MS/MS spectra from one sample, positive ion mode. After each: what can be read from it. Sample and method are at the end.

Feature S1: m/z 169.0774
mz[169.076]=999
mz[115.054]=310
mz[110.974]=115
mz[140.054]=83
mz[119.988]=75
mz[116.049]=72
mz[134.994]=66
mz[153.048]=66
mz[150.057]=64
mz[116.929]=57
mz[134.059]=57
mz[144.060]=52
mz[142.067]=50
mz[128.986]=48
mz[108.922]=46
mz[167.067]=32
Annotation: C11H9N2+; most likely C11H8N2 as [M+H]+. No structure assigned. Retention 179 s.

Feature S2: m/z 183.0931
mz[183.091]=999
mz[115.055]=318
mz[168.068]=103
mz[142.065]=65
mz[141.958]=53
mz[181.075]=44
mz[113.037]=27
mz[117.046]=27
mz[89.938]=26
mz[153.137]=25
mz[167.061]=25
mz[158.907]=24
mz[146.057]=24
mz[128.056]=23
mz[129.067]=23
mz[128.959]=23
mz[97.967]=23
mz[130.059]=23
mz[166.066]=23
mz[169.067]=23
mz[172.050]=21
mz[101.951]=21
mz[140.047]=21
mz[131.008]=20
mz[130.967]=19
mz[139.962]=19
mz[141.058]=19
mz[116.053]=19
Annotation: Tentatively Harman, Cc1nccc2c1[nH]c1ccccc12 (C12H10N2, [M+H]+). Confidence 0.56. Retention 205 s.
Chance of each structure for C12H10N2 [M+H]+: 56% Harman, Cc1nccc2c1[nH]c1ccccc12 | 7% Marinoquinoline A, Cc1nc2ccccc2c2cc[nH]c12 | 4% 1-methyl-5H-pyrido[4,3-b]indole, Cc1nccc2[nH]c3ccccc3c12 | 3% Cc1[nH]ccc2c3ccccc3nc1-2 (in silico) | 30% none of these

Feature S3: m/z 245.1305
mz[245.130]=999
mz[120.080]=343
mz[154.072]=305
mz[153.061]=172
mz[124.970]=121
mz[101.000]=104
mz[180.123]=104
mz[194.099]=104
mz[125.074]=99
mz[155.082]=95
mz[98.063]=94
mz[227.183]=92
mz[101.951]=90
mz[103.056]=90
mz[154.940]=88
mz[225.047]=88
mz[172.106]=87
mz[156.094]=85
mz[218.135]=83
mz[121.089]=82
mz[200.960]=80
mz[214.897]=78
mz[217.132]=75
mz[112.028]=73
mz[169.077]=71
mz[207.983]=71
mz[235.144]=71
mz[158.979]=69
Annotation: Mass differences fit CO to 217.132. Ion formula probably C14H17N2O2+. Retention 214 s.

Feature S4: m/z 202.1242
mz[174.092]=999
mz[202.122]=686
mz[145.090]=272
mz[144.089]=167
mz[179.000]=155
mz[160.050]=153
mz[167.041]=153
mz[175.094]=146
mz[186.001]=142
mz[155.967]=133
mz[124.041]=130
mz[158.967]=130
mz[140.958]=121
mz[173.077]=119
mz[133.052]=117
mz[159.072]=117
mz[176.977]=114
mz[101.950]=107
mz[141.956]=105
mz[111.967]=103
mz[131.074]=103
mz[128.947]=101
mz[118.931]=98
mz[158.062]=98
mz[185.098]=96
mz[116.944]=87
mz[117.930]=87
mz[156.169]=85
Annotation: Mass differences fit C2H4 to 174.092. Ion formula probably C13H16NO+. Retention 231 s.

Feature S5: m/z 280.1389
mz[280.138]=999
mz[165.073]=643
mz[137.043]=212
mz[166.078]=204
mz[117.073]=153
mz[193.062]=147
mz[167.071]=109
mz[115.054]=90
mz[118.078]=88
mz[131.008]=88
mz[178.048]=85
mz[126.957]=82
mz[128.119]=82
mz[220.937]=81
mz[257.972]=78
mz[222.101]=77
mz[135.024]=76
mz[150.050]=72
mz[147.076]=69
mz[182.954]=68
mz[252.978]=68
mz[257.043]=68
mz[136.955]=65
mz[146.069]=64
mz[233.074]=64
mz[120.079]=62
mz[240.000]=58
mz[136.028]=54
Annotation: [M+H]+ of C15H21NO2S, probably 2-Methyl-4'-(methylthio)-2-morpholinopropiophenone, CSc1ccc(C(=O)C(C)(C)N2CCOCC2)cc1. Confidence 0.83. Retention 261 s.
Chance of each structure for C15H21NO2S [M+H]+: 83% 2-Methyl-4'-(methylthio)-2-morpholinopropiophenone, CSc1ccc(C(=O)C(C)(C)N2CCOCC2)cc1 | 17% none of these

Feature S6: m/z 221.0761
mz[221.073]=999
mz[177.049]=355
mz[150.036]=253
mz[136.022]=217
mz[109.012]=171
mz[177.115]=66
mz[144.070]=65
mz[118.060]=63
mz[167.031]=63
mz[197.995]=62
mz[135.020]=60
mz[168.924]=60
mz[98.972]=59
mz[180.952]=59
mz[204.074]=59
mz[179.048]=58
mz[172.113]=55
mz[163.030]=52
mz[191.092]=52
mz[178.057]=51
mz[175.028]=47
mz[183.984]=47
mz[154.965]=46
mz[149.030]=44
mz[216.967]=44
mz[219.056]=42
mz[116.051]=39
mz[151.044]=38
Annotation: [M+H]+ of C11H12N2OS, probably 2-(4-Morpholinyl)benzothiazole, c1ccc2sc(N3CCOCC3)nc2c1. Confidence 0.80. Retention 312 s.
Chance of each structure for C11H12N2OS [M+H]+: 80% 2-(4-Morpholinyl)benzothiazole, c1ccc2sc(N3CCOCC3)nc2c1 | 20% none of these

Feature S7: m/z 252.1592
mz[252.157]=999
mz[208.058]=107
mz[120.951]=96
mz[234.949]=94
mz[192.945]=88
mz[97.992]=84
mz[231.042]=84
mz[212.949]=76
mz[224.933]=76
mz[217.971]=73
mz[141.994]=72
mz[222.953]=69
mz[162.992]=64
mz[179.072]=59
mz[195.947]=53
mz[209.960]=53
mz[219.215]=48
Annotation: The ion is C12H23NNaO3+. Another ion of the same compound would help confirm this. Retention 328 s.

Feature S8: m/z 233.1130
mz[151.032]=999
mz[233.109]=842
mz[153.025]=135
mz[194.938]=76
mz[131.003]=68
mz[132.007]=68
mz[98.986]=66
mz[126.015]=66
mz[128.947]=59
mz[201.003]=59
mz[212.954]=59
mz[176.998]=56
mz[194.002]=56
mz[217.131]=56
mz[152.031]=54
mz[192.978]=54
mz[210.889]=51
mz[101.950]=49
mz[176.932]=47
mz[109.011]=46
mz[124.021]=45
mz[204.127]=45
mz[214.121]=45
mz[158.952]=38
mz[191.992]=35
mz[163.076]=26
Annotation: C13H17N2S+; most likely C13H16N2S as [M+H]+. No structure assigned. Confidence 0.81. Retention 332 s.
Chance of each structure for C13H16N2S [M+H]+: 43% N-Cyclohexyl-1,3-benzothiazol-2-amine, c1ccc2sc(NC3CCCCC3)nc2c1 | 57% none of these

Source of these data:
Source: Streptococcus gordonii
Instrument: maXis
Material: biofilm extract
Title: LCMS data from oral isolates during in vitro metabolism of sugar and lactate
